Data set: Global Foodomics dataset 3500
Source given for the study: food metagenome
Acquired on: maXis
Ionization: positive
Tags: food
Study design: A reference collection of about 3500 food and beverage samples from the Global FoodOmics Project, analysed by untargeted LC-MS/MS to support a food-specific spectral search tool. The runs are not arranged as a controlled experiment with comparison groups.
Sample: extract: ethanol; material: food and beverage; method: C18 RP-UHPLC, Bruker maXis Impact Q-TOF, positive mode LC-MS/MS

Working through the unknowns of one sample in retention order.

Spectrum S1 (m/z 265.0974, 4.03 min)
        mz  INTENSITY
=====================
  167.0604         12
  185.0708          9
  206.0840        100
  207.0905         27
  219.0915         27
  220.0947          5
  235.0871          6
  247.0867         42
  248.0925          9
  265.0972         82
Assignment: [M+H]+ of C16H12N2O2, probably Perlolyrine, OCc1ccc(-c2nccc3c2[nH]c2ccccc23)o1.
Ranked candidates for C16H12N2O2 [M+H]+: Perlolyrine, OCc1ccc(-c2nccc3c2[nH]c2ccccc23)o1, p=74% | none of these, p=26%
Fragment ions: 167.0604 C11H7N2+ (piece *c1nccc2c1[nH]c1ccccc12) | 185.0708 C11H9N2O+ | 206.0840 C14H10N2+• | 219.0915 C15H11N2+ | 235.0871 C15H11N2O+ | 247.0867 C16H11N2O+ | 265.0972 precursor

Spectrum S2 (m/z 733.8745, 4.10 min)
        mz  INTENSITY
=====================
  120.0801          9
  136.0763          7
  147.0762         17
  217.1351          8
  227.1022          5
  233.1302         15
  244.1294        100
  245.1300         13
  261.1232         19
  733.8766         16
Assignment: Fragments with one fitting formula: 147.0762 C5H11N2O3+, 136.0763 C8H10NO+.

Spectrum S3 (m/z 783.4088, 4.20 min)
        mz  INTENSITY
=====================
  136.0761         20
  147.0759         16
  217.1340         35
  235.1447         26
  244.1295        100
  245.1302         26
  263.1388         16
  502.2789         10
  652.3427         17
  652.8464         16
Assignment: Fragments with one fitting formula: 136.0761 C8H10NO+. Possible markers: 136.0761 (tyrosine immonium).

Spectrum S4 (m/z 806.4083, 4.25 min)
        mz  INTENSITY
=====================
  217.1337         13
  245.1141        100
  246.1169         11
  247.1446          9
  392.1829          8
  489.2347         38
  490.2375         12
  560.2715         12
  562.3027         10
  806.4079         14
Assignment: Tentatively CC(NC(=O)C(NC(=O)C(N)Cc1ccccc1)C(C)C)C(=O)N1CCCC1C(=O)NC(Cc1ccccc1)C(=O)N1CCCC1C(=O)NC(CCC(=O)O)C(=O)O or a related isomer (C41H55N7O10, [M+H]+). Class: Carboxylic acids and derivatives.
Ranked candidates for C41H55N7O10 [M+H]+: CC(NC(=O)C(NC(=O)C(N)Cc1ccccc1)C(C)C)C(=O)N1CCCC1C(=O)NC(Cc1ccccc1)C(=O)N1CCCC1C(=O)NC(CCC(=O)O)C(=O)O, p=60% | none of these, p=40%
Fragment ions: 217.1337 C13H17N2O+ | 247.1446 C14H19N2O2+ | 489.2347 C24H33N4O7+ | 560.2715 C27H38N5O8+ | 806.4079 precursor

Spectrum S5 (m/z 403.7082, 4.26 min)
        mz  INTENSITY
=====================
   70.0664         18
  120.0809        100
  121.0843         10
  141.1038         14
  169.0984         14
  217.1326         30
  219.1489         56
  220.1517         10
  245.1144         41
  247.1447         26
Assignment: Fragments with one fitting formula: 120.0809 C8H10N+. Possible markers: 120.0809 (phenylalanine immonium).

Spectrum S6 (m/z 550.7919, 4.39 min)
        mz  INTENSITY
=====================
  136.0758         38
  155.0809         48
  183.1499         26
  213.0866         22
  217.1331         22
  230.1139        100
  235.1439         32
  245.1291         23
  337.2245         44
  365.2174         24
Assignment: Fragments with one fitting formula: 136.0758 C8H10NO+. Possible markers: 136.0758 (tyrosine immonium).

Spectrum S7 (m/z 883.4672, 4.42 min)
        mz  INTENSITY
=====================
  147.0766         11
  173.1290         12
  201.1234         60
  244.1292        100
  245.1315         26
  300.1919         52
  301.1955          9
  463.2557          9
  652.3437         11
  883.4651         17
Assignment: Best ion formula, uncertain: C45H71O17+. This ion alone may not settle the call.

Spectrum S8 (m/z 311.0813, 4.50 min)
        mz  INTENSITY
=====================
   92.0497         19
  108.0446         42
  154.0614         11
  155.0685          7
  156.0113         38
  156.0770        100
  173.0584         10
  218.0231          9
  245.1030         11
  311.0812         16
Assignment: [M+H]+ of C12H14N4O4S, probably Sulfadimethoxine, COc1cc(NS(=O)(=O)c2ccc(N)cc2)nc(OC)n1. Class: Benzene and substituted derivatives.
Ranked candidates for C12H14N4O4S [M+H]+: Sulfadimethoxine, COc1cc(NS(=O)(=O)c2ccc(N)cc2)nc(OC)n1, p=79% | sulphamoprine, COc1cc(OC)nc(NS(=O)(=O)c2ccc(N)cc2)n1, p=9% | Sulfadoxine, COc1ncnc(NS(=O)(=O)c2ccc(N)cc2)c1OC, p=5% | none of these, p=7%
Fragment ions: 92.0497 C6H6N+ (piece *c1ccc(N)cc1) | 108.0446 C6H6NO+ | 154.0614 C6H8N3O2+ (piece *Nc1cc(OC)nc(OC)n1) | 156.0113 C6H6NO2S+ (piece *S(=O)(=O)c1ccc(N)cc1) | 156.0770 C6H10N3O2+ (piece *Nc1cc(OC)nc(OC)n1) | 218.0231 C6H8N3O4S+ (piece *S(=O)(=O)Nc1cc(OC)nc(OC)n1) | 245.1030 C12H13N4O2+ | 311.0812 precursor
